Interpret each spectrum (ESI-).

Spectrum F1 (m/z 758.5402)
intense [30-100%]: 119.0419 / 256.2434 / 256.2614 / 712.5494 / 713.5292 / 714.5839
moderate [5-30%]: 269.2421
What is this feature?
Ion formula C41H76NO11-; adduct and structure open. This scan alone may not settle the call. Some main peaks are unassigned, so the spectrum may be mixed. Retention time: 230 s. Energy setting: 20.

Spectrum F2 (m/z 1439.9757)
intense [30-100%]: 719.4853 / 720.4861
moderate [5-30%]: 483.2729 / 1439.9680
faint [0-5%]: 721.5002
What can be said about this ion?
Ion formula C76H145O20P2-; adduct and structure open. Another ion of the same compound would help confirm this. Some main peaks are unassigned, so the spectrum may be mixed. Retention time: 232 s. Energy setting: 20.

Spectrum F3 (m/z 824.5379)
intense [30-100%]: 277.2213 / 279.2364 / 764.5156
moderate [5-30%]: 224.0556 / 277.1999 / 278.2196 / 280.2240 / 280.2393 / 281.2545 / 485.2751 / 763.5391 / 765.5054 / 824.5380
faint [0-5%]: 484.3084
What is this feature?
Ion formula C45H79NO10P-; adduct and structure open. This scan alone may not settle the call. Some main peaks are unassigned, so the spectrum may be mixed. Retention time: 232 s. Energy setting: 20.

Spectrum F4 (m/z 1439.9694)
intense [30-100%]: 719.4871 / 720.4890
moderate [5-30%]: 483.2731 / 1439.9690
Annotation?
Ion formula C76H145O20P2-; adduct and structure open. Another ion of the same compound would help confirm this. Some main peaks are unassigned, so the spectrum may be mixed. Retention time: 233 s. Energy setting: 20.

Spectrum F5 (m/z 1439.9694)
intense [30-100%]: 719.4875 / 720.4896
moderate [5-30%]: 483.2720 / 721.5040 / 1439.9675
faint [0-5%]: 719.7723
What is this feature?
Ion formula C76H145O20P2-; adduct and structure open. Another ion of the same compound would help confirm this. Some main peaks are unassigned, so the spectrum may be mixed. Retention time: 234 s. Energy setting: 20.

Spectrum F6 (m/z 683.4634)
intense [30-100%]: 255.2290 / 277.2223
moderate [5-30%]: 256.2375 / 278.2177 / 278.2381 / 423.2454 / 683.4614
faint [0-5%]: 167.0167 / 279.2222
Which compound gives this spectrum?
Ion formula C38H68O8P-; adduct and structure open. This scan alone may not settle the call. Some main peaks are unassigned, so the spectrum may be mixed. Retention time: 234 s. Energy setting: 20.

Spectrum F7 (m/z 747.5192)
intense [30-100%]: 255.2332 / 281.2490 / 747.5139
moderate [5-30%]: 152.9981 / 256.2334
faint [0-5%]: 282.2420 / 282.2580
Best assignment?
Tentative composition C40H76O10P-. Retention time: 239 s. Energy setting: 20.
Peak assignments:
  747.5139 C40H76O10P- (precursor)
  281.2490 C18H33O2-
  255.2332 C16H31O2-

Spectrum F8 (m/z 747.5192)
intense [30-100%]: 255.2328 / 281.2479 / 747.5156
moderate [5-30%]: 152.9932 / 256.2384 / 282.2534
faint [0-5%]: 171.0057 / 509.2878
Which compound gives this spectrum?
Tentative composition C40H76O10P-. Retention time: 240 s. Energy setting: 20.
Peak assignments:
  747.5156 C40H76O10P- (precursor)
  509.2878 C24H46O9P-
  281.2479 C18H33O2-
  255.2328 C16H31O2-
  171.0057 C3H8O6P-

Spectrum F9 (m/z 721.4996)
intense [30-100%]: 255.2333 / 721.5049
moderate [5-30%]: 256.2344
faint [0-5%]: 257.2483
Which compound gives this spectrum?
Tentative composition C38H74O10P-. Retention time: 241 s. Energy setting: 20.
Peak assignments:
  721.5049 C38H74O10P- (precursor)
  257.2483 C16H33O2-
  255.2333 C16H31O2-

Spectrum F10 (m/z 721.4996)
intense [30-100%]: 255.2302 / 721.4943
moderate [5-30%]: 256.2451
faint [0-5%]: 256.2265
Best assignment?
Tentative composition C38H74O10P-. Retention time: 242 s. Energy setting: 20.
Peak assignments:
  721.4943 C38H74O10P- (precursor)
  255.2302 C16H31O2-

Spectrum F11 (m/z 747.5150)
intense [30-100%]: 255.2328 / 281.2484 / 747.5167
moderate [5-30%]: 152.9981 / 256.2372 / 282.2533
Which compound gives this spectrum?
Tentative composition C40H76O10P-. Retention time: 243 s. Energy setting: 20.
Peak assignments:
  747.5167 C40H76O10P- (precursor)
  281.2484 C18H33O2-
  255.2328 C16H31O2-

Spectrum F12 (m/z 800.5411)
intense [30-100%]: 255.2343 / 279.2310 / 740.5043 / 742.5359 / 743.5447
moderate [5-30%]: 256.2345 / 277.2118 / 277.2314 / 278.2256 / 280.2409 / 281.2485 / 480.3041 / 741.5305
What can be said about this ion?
Tentative composition C43H79NO10P-. Likely class: Glycerophospholipids. (p = 0.83). Retention time: 248 s. Energy setting: 20.
Peak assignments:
  742.5359 C41H77NO8P- (C2H2O2 lost)
  480.3041 C23H47NO7P-
  281.2485 C18H33O2-
  279.2310 C18H31O2-
  255.2343 C16H31O2-

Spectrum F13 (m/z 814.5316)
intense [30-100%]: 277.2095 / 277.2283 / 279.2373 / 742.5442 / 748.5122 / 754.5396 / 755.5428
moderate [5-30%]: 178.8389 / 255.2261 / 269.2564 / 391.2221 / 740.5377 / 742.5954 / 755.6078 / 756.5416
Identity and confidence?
Mass differences fit C2H2O3 to 740.5377. No confident formula. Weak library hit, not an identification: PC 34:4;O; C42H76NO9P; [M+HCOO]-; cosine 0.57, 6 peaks. Retention time: 250 s. Energy setting: 20.

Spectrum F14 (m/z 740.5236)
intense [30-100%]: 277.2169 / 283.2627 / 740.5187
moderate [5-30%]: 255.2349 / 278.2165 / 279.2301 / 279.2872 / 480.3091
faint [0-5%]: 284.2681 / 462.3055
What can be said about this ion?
A weak lead: PE 36:3, C41H76NO8P, [M-H]-. (p = 0.50). Retention time: 262 s. Energy setting: 20.
Peak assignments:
  740.5187 C41H75NO8P- (precursor)
  480.3091 C23H47NO7P-
  283.2627 C18H35O2-
  279.2301 C18H31O2-
  277.2169 C18H29O2-
  255.2349 C16H31O2-

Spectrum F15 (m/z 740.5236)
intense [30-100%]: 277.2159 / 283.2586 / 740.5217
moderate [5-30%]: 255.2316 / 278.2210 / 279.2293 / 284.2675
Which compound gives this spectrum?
A weak lead: PE 36:3, C41H76NO8P, [M-H]-. (p = 0.50). Retention time: 262 s. Energy setting: 20.
Peak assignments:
  740.5217 C41H75NO8P- (precursor)
  279.2293 C18H31O2-
  277.2159 C18H29O2-
  255.2316 C16H31O2-

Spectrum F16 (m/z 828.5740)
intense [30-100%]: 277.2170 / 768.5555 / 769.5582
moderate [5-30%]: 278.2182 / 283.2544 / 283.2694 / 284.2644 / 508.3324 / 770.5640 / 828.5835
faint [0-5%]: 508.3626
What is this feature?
A weak lead: PC 36:3, C44H82NO8P, [M+HCOO]-. (p = 0.52). Retention time: 263 s. Energy setting: 20.
Peak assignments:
  828.5835 C45H83NO10P- (precursor)
  768.5555 C43H79NO8P- (C2H4O2 lost)
  508.3626 C29H50NO6-
  277.2170 C18H29O2-

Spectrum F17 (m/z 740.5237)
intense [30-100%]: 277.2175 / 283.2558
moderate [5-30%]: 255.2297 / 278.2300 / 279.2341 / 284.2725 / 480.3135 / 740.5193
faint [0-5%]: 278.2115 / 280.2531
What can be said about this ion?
Ion C41H75NO8P-, likely [M-H]- of C41H76NO8P; structure open. This scan alone may not settle the call. (p = 0.92). Retention time: 265 s. Energy setting: 20.
Peak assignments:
  740.5193 C41H75NO8P- (precursor)
  480.3135 C23H47NO7P-
  279.2341 C18H31O2-
  278.2300 C14H32NO4-
  278.2115 C17H28NO2-
  277.2175 C18H29O2-
  255.2297 C16H31O2-

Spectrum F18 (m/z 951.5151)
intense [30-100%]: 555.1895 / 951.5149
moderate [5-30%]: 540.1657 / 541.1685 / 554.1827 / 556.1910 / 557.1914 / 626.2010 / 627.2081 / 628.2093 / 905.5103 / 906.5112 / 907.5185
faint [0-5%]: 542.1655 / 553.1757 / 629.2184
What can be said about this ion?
Mass differences fit CO2 to 907.5185, CH2O2 to 905.5103. No confident formula. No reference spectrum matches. Retention time: 265 s. Energy setting: 20.

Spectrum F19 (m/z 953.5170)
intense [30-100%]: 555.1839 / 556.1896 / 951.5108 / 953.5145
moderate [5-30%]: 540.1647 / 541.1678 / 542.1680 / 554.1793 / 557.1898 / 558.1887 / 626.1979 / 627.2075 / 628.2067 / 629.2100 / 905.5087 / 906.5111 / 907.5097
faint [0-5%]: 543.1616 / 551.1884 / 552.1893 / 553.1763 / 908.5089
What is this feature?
Mass differences fit CH2O2 to 907.5097, CH4S to 905.5087. No confident formula. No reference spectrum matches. Retention time: 265 s. Energy setting: 20.

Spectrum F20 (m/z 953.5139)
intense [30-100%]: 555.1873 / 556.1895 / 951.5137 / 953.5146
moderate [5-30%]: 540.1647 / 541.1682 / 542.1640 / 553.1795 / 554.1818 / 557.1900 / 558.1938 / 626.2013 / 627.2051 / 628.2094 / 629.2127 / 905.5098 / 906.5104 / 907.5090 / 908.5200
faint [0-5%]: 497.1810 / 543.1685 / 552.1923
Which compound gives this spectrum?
Mass differences fit CH2O2 to 907.5090, CH4S to 905.5098. No confident formula. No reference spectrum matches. Retention time: 267 s. Energy setting: 20.

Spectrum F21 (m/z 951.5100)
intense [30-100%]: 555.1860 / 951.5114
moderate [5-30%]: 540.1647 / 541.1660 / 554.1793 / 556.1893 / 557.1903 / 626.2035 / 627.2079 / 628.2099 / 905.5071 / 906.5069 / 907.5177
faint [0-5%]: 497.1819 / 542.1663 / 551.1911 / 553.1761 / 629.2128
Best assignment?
Mass differences fit CO2 to 907.5177, CH2O2 to 905.5071. No confident formula. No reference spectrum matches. Retention time: 267 s. Energy setting: 20.

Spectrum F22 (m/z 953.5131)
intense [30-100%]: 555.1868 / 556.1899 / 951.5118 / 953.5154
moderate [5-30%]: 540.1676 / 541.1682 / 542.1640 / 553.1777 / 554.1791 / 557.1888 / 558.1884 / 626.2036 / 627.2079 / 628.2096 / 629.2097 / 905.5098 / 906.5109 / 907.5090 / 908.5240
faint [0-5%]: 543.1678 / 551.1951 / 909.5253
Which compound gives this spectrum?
Mass differences fit CH2O2 to 907.5090, CH4S to 905.5098. No confident formula. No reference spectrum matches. Retention time: 268 s. Energy setting: 20.

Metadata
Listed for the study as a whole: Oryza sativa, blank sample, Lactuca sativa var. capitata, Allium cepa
MS platform: Waters Xevo G2 Q-Tof
Run details: growth med: soil (promix and vermiculite); cultivar: Ebisu; organism: Cucurbita maxima; tissue: leaf, stem
Dataset: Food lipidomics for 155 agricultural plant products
